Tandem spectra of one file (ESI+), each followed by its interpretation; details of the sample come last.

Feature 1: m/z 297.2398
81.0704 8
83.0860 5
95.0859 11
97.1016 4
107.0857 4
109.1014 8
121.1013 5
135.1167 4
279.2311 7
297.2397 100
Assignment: [M+Na]+ of C16H34O3; probably 2-(2-dodecoxyethoxy)ethanol, CCCCCCCCCCCCOCCOCCO or a near isomer. Class: Organooxygen compounds. This ion alone may not settle the call. (p = 0.71). Observed at 5.2 min.
Peak formulas, by exact mass: m/z 81.0704 C6H9+ | m/z 83.0860 C6H11+ | m/z 95.0859 C7H11+ | m/z 97.1016 C7H13+ | m/z 107.0857 C8H11+ | m/z 109.1014 C8H13+ | m/z 121.1013 C9H13+ | m/z 135.1167 C10H15+ | m/z 297.2397 precursor

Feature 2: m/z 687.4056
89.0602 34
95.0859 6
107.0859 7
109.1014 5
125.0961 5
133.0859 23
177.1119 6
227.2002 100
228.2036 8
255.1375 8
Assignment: Low-mass fragments fit 133.0859 C6H13O3+, 125.0961 C8H13O+, 107.0859 C8H11+, 95.0859 C7H11+, 89.0602 C4H9O2+. Formula candidates: C34H59N2O12+ (91% of fragment height). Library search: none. Observed at 5.2 min.

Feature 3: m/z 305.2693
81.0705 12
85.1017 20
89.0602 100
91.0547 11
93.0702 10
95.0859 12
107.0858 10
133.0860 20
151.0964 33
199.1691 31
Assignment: Tentatively 2-[2-(2-undecoxyethoxy)ethoxy]ethanol, CCCCCCCCCCCOCCOCCOCCO or a related isomer (C17H36O4, [M+H]+). Class: Organooxygen compounds. This scan alone may not settle the call. (p = 0.54). Observed at 5.1 min.
Ranked candidates for C17H36O4 [M+H]+: 2-[2-(2-undecoxyethoxy)ethoxy]ethanol, CCCCCCCCCCCOCCOCCOCCO (0.54) | 2-[2-[2-(2-methyldecoxy)ethoxy]ethoxy]ethanol, CCCCCCCCC(C)COCCOCCOCCO (0.03) | something else (0.43)
Peak formulas, by exact mass: m/z 81.0705 C6H9+ | m/z 85.1017 C6H13+ | m/z 91.0547 C7H7+ | m/z 93.0702 C7H9+ | m/z 95.0859 C7H11+ | m/z 107.0858 C8H11+ | m/z 151.0964 C6H15O4+

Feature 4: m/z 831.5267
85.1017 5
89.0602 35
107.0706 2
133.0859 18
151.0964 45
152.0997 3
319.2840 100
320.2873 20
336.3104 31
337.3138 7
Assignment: Low-mass fragments fit 133.0859 C6H13O3+, 89.0602 C4H9O2+. No confident formula. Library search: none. Observed at 5.3 min.

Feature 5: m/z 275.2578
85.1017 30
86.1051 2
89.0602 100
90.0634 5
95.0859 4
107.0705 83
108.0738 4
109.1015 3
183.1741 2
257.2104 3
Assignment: [M+H]+ of C16H34O3; probably 2-(2-dodecoxyethoxy)ethanol, CCCCCCCCCCCCOCCOCCO or a near isomer. Class: Organooxygen compounds. (p = 0.75). Observed at 5.2 min.
Ranked candidates for C16H34O3 [M+H]+: 2-(2-dodecoxyethoxy)ethanol, CCCCCCCCCCCCOCCOCCO (0.75) | something else (0.25)
Peak formulas, by exact mass: m/z 85.1017 C6H13+ | m/z 95.0859 C7H11+ | m/z 107.0705 C4H11O3+

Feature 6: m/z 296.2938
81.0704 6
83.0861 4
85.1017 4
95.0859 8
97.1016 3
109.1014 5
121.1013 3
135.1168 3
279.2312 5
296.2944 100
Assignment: Best ion formula, uncertain: C19H38NO+. This scan alone may not settle the call. (p = 0.71). Observed at 5.2 min.
Peak formulas, by exact mass: m/z 81.0704 C6H9+ | m/z 83.0861 C6H11+ | m/z 85.1017 C6H13+ | m/z 95.0859 C7H11+ | m/z 97.1016 C7H13+ | m/z 109.1014 C8H13+ | m/z 121.1013 C9H13+ | m/z 135.1168 C10H15+ | m/z 296.2944 precursor

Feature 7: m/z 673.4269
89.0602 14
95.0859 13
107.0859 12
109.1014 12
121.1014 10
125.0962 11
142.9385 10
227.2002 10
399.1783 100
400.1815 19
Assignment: Best ion formula, uncertain: C34H61N2O11+. This ion alone may not settle the call. (p = 0.54). Observed at 5.2 min.
Peak formulas, by exact mass: m/z 89.0602 C4H9O2+ | m/z 95.0859 C7H11+ | m/z 107.0859 C8H11+ | m/z 109.1014 C8H13+ | m/z 121.1014 C9H13+ | m/z 125.0962 C8H13O+ | m/z 227.2002 C14H27O2+ | m/z 399.1783 C18H27N2O8+

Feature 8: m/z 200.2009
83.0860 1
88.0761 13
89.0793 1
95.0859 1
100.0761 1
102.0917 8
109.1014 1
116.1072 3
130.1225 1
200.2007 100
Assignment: [M+H]+ of C12H25NO; probably Dodecanamide, CCCCCCCCCCCC(N)=O or a near isomer. (p = 0.74). Observed at 5.1 min.
Ranked candidates for C12H25NO [M+H]+: Dodecanamide, CCCCCCCCCCCC(N)=O (0.74) | something else (0.26)
Peak formulas, by exact mass: m/z 83.0860 C6H11+ | m/z 88.0761 C4H10NO+ | m/z 95.0859 C7H11+ | m/z 100.0761 C5H10NO+ | m/z 102.0917 C5H12NO+ | m/z 109.1014 C8H13+ | m/z 116.1072 C6H14NO+ | m/z 130.1225 C7H16NO+ | m/z 200.2007 precursor

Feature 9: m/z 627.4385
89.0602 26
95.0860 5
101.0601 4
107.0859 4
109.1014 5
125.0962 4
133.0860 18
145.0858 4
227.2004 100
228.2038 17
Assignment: Formula candidates: C35H64O7P+ (89% of fragment height). Top candidate: [M+H]+ of C35H63O7P. Assuming C35H64O7P+: main product ions: 227.2004 C14H27O2+, 145.0858 C7H13O3+, 125.0962 C8H13O+, 109.1014 C8H13+, 107.0859 C8H11+, 101.0601 C5H9O2+, 95.0860 C7H11+. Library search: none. Observed at 5.2 min.

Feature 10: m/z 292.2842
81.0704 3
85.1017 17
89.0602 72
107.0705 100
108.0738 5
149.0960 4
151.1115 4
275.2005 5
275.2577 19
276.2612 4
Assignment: Tentatively 2-(2-dodecoxyethoxy)ethanol, CCCCCCCCCCCCOCCOCCO or a related isomer (C16H34O3, [M+NH4]+). Class: Organooxygen compounds. (p = 0.52). Observed at 5.2 min.
Ranked candidates for C16H34O3 [M+NH4]+: 2-(2-dodecoxyethoxy)ethanol, CCCCCCCCCCCCOCCOCCO (0.52) | 2-[2-(10-methylundecoxy)ethoxy]ethanol, CC(C)CCCCCCCCCOCCOCCO (0.04) | 2-[2-(9-methylundecoxy)ethoxy]ethanol, CCC(C)CCCCCCCCOCCOCCO (0.03) | something else (0.41)
Peak formulas, by exact mass: m/z 85.1017 C6H13+ | m/z 107.0705 C4H11O3+ | m/z 275.2577 C16H35O3+

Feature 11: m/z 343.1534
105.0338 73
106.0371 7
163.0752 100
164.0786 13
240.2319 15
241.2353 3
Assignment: [M+H]+ of C20H22O5; best candidate, uncertain: Di(propylene glycol) dibenzoate, CC(COCC(C)OC(=O)c1ccccc1)OC(=O)c1ccccc1. Class: Benzene and substituted derivatives. (p = 0.61). Observed at 5.3 min.
Ranked candidates for C20H22O5 [M+H]+: Di(propylene glycol) dibenzoate, CC(COCC(C)OC(=O)c1ccccc1)OC(=O)c1ccccc1 (0.61) | 2-(2-benzoyloxypropoxy)propyl benzoate, CC(COC(=O)c1ccccc1)OCC(C)OC(=O)c1ccccc1 (0.11) | 3-(3-benzoyloxypropoxy)propyl benzoate, O=C(OCCCOCCCOC(=O)c1ccccc1)c1ccccc1 (0.10) | 2-(1-benzoyloxypropan-2-yloxy)propyl benzoate, CC(COC(=O)c1ccccc1)OC(C)COC(=O)c1ccccc1 (0.09) | something else (0.09)
Peak formulas, by exact mass: m/z 105.0338 C7H5O+ | m/z 163.0752 C10H11O2+

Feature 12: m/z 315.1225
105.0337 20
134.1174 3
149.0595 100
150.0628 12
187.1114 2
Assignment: [M+H]+ of C18H18O5; probably Diethylene glycol dibenzoate, O=C(OCCOCCOC(=O)c1ccccc1)c1ccccc1 or a near isomer. (p = 0.89). Observed at 5.1 min.
Ranked candidates for C18H18O5 [M+H]+: Diethylene glycol dibenzoate, O=C(OCCOCCOC(=O)c1ccccc1)c1ccccc1 (0.42) | something else (0.58)
Peak formulas, by exact mass: m/z 105.0337 C7H5O+ | m/z 149.0595 C9H9O2+

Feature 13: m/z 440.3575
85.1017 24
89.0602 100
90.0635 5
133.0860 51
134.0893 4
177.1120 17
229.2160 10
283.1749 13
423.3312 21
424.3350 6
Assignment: Tentatively CCCCCCCCCCOCCOCCOCCOCCOCCOCCO or a related isomer (C22H46O7, [M+NH4]+). Class: Organooxygen compounds. (p = 0.51). Observed at 5.2 min.
Ranked candidates for C22H46O7 [M+NH4]+: CCCCCCCCCCOCCOCCOCCOCCOCCOCCO (0.40) | CC(C)CCCCCCCOCCOCCOCCOCCOCCOCCO (0.06) | something else (0.54)
Peak formulas, by exact mass: m/z 85.1017 C6H13+ | m/z 89.0602 C4H9O2+ | m/z 133.0860 C6H13O3+ | m/z 177.1120 C8H17O4+ | m/z 229.2160 C14H29O2+ | m/z 283.1749 C12H27O7+ | m/z 423.3312 C22H47O7+

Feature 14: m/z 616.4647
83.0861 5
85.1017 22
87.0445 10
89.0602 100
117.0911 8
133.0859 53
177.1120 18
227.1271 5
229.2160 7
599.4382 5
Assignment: Tentatively CCCCCCCCCCOCCOCCOCCOCCOCCOCCOCCOCCOCCOCCO or a related isomer (C30H62O11, [M+NH4]+). Class: Organooxygen compounds. (p = 0.58). Observed at 5.2 min.
Ranked candidates for C30H62O11 [M+NH4]+: CCCCCCCCCCOCCOCCOCCOCCOCCOCCOCCOCCOCCOCCO (0.58) | something else (0.42)
Peak formulas, by exact mass: m/z 83.0861 C6H11+ | m/z 85.1017 C6H13+ | m/z 87.0445 C4H7O2+ | m/z 89.0602 C4H9O2+ | m/z 117.0911 C6H13O2+ | m/z 133.0859 C6H13O3+ | m/z 177.1120 C8H17O4+ | m/z 227.1271 C12H19O4+ | m/z 229.2160 C14H29O2+ | m/z 599.4382 C30H63O11+

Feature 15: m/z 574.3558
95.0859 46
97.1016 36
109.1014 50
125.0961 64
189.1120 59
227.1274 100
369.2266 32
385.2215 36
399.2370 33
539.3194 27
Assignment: Neutral losses: H2O + NH3 to 539.3194. Low-mass fragments fit 125.0961 C8H13O+, 109.1014 C8H13+, 97.1016 C7H13+, 95.0859 C7H11+. No confident formula. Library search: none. Observed at 5.2 min.

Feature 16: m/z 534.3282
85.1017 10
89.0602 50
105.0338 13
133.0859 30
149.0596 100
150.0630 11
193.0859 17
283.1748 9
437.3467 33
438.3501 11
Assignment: Low-mass fragments fit 133.0859 C6H13O3+, 89.0602 C4H9O2+, 85.1017 C6H13+. No confident formula. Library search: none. Observed at 5.2 min.

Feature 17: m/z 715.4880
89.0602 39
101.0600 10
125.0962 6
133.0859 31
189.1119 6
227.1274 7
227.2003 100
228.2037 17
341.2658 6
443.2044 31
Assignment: Low-mass fragments fit 133.0859 C6H13O3+, 125.0962 C8H13O+, 101.0600 C5H9O2+, 89.0602 C4H9O2+. No confident formula. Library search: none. Observed at 5.2 min.

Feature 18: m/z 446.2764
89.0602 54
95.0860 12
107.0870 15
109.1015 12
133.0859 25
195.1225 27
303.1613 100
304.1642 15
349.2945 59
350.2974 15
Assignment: Best ion formula, uncertain: C19H44NO8S+. This scan alone may not settle the call. (p = 0.84). Observed at 5.1 min.
Peak formulas, by exact mass: m/z 89.0602 C4H9O2+ | m/z 95.0860 C7H11+ | m/z 109.1015 C8H13+ | m/z 133.0859 C6H13O3+ | m/z 195.1225 C8H19O5+ | m/z 349.2945 C19H41O5+

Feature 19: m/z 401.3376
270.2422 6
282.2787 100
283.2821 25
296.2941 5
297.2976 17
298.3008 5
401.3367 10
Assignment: Best ion formula, uncertain: C22H45N2O4+. (p = 0.66). Observed at 5.1 min.
Ranked candidates for C22H44N2O4 [M+H]+: CCCCCCCCCCCCCCCC(=O)NCCN(CCO)CC(=O)O (0.45) | something else (0.55)
Peak formulas, by exact mass: m/z 270.2422 C16H32NO2+ | m/z 282.2787 C18H36NO+ | m/z 296.2941 C19H38NO+ | m/z 401.3367 precursor

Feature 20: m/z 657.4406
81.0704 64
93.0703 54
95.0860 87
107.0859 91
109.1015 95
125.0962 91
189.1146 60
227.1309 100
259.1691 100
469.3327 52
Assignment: Best ion formula, uncertain: C32H65O13+. This scan alone may not settle the call. (p = 0.84). Observed at 5.2 min.
Peak formulas, by exact mass: m/z 81.0704 C6H9+ | m/z 93.0703 C7H9+ | m/z 95.0860 C7H11+ | m/z 107.0859 C8H11+ | m/z 109.1015 C8H13+ | m/z 125.0962 C8H13O+ | m/z 259.1691 C17H23O2+

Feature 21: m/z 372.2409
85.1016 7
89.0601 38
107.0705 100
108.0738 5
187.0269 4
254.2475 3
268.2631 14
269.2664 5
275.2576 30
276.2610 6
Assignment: [M+NH4]+ of C16H34O6S; probably 2-(2-dodecoxyethoxy)ethyl hydrogen sulfate, CCCCCCCCCCCCOCCOCCOS(=O)(=O)O or a near isomer. Class: Organic sulfuric acids and derivatives. (p = 0.75). Observed at 5.2 min.
Ranked candidates for C16H34O6S [M+NH4]+: 2-(2-dodecoxyethoxy)ethyl hydrogen sulfate, CCCCCCCCCCCCOCCOCCOS(=O)(=O)O (0.75) | something else (0.25)
Peak formulas, by exact mass: m/z 85.1016 C6H13+ | m/z 89.0601 C4H9O2+ | m/z 107.0705 C4H11O3+ | m/z 275.2576 C16H35O3+

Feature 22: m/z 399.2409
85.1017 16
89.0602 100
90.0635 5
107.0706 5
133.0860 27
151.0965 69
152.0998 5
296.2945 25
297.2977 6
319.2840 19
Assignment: Tentatively 2-[2-(2-dodecoxyethoxy)ethoxy]ethyl hydrogen sulfate, CCCCCCCCCCCCOCCOCCOCCOS(=O)(=O)O or a related isomer (C18H38O7S, [M+H]+). Class: Organic sulfuric acids and derivatives. (p = 0.63). Observed at 5.3 min.
Ranked candidates for C18H38O7S [M+H]+: 2-[2-(2-dodecoxyethoxy)ethoxy]ethyl hydrogen sulfate, CCCCCCCCCCCCOCCOCCOCCOS(=O)(=O)O (0.63) | something else (0.37)
Peak formulas, by exact mass: m/z 85.1017 C6H13+ | m/z 89.0602 C4H9O2+ | m/z 107.0706 C4H11O3+ | m/z 133.0860 C6H13O3+ | m/z 151.0965 C6H15O4+ | m/z 319.2840 C18H39O4+

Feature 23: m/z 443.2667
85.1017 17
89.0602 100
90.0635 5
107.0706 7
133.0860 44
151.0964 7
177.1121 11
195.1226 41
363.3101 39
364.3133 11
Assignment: [M+H]+ of C20H42O8S; probably CCCCCCCCCCCCOCCOCCOCCOCCOS(=O)(=O)O or a near isomer. Class: Organic sulfuric acids and derivatives. (p = 0.73). Observed at 5.3 min.
Ranked candidates for C20H42O8S [M+H]+: CCCCCCCCCCCCOCCOCCOCCOCCOS(=O)(=O)O (0.73) | something else (0.27)
Peak formulas, by exact mass: m/z 85.1017 C6H13+ | m/z 89.0602 C4H9O2+ | m/z 107.0706 C4H11O3+ | m/z 133.0860 C6H13O3+ | m/z 151.0964 C6H15O4+ | m/z 177.1121 C8H17O4+ | m/z 195.1226 C8H19O5+ | m/z 363.3101 C20H43O5+

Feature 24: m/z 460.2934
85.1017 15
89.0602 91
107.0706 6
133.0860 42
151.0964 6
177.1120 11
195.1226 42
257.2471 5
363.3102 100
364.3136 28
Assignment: [M+NH4]+ of C20H42O8S; probably CCCCCCCCCCCCOCCOCCOCCOCCOS(=O)(=O)O or a near isomer. Class: Organic sulfuric acids and derivatives. (p = 0.75). Observed at 5.3 min.
Ranked candidates for C20H42O8S [M+NH4]+: CCCCCCCCCCCCOCCOCCOCCOCCOS(=O)(=O)O (0.75) | something else (0.25)
Peak formulas, by exact mass: m/z 85.1017 C6H13+ | m/z 89.0602 C4H9O2+ | m/z 107.0706 C4H11O3+ | m/z 133.0860 C6H13O3+ | m/z 151.0964 C6H15O4+ | m/z 177.1120 C8H17O4+ | m/z 195.1226 C8H19O5+ | m/z 257.2471 C16H33O2+ | m/z 363.3102 C20H43O5+

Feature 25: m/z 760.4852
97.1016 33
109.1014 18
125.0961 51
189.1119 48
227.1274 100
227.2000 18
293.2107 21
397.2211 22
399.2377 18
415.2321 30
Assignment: Ion C39H70NO13+, likely [M+NH4]+ of C39H66O13; structure open. (p = 0.87). Observed at 5.2 min.
Peak formulas, by exact mass: m/z 97.1016 C7H13+ | m/z 109.1014 C8H13+ | m/z 125.0961 C8H13O+ | m/z 189.1119 C9H17O4+ | m/z 227.1274 C12H19O4+ | m/z 227.2000 C14H27O2+ | m/z 293.2107 C18H29O3+ | m/z 397.2211 C21H33O7+ | m/z 399.2377 C21H35O7+ | m/z 415.2321 C21H35O8+

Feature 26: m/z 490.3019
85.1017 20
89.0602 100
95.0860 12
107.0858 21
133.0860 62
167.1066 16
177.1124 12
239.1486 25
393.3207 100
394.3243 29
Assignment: Best ion formula, uncertain: C21H48NO9S+. This scan alone may not settle the call. (p = 0.66). Observed at 5.1 min.
Ranked candidates for C21H44O9S [M+NH4]+: CCCCCCCCCCCOCCOCCOCCOCCOCCOS(=O)(=O)O (in silico) (0.12) | something else (0.88)
Peak formulas, by exact mass: m/z 85.1017 C6H13+ | m/z 89.0602 C4H9O2+ | m/z 95.0860 C7H11+ | m/z 107.0858 C8H11+ | m/z 133.0860 C6H13O3+ | m/z 167.1066 C10H15O2+ | m/z 177.1124 C8H17O4+ | m/z 239.1486 C10H23O6+ | m/z 393.3207 C21H45O6+

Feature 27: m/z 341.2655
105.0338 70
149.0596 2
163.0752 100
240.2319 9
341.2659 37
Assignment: Best ion formula, uncertain: C18H38NaO4+. This ion alone may not settle the call. Observed at 5.3 min.

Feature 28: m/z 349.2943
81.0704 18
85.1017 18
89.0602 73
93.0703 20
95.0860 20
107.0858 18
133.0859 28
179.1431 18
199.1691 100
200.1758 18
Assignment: Ion C19H41O5+, likely [M+H]+ of C19H40O5; structure open. Class: Organooxygen compounds. This scan alone may not settle the call. (p = 0.91). Observed at 5.1 min.
Ranked candidates for C19H40O5 [M+H]+: 2-[2-[2-(2-undecoxyethoxy)ethoxy]ethoxy]ethanol, CCCCCCCCCCCOCCOCCOCCOCCO (0.30) | 2-[2-[2-[2-(3-methyldecoxy)ethoxy]ethoxy]ethoxy]ethanol, CCCCCCCC(C)CCOCCOCCOCCOCCO (0.05) | 2-[2-[2-[2-(2-methyldecoxy)ethoxy]ethoxy]ethoxy]ethanol, CCCCCCCCC(C)COCCOCCOCCOCCO (0.04) | 2-[2-[2-[2-(9-methyldecoxy)ethoxy]ethoxy]ethoxy]ethanol, CC(C)CCCCCCCCOCCOCCOCCOCCO (0.03) | 2-[2-[2-[2-(4-methyldecoxy)ethoxy]ethoxy]ethoxy]ethanol, CCCCCCC(C)CCCOCCOCCOCCOCCO (0.03) | something else (0.55)
Peak formulas, by exact mass: m/z 81.0704 C6H9+ | m/z 85.1017 C6H13+ | m/z 93.0703 C7H9+ | m/z 95.0860 C7H11+ | m/z 107.0858 C8H11+ | m/z 179.1431 C12H19O+

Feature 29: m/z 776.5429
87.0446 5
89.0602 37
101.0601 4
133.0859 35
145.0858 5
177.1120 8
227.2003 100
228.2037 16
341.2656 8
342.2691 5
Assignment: Best ion formula, uncertain: C38H79O15+. What was isolated is the M+1 isotope of that ion. (p = 0.67). Observed at 5.2 min.

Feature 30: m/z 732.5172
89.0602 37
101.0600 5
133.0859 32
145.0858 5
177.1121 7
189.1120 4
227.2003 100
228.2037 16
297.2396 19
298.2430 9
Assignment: Best ion formula, uncertain: C36H75O14+. What was isolated is the M+1 isotope of that ion. (p = 0.58). Observed at 5.2 min.

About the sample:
Listed for the study as a whole: Homo sapiens, environmental samples
Instrument: Orbitrap (Q-Exactive)
Preparation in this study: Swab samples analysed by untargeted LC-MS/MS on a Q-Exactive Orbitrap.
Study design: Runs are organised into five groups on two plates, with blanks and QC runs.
Material: swab
Repository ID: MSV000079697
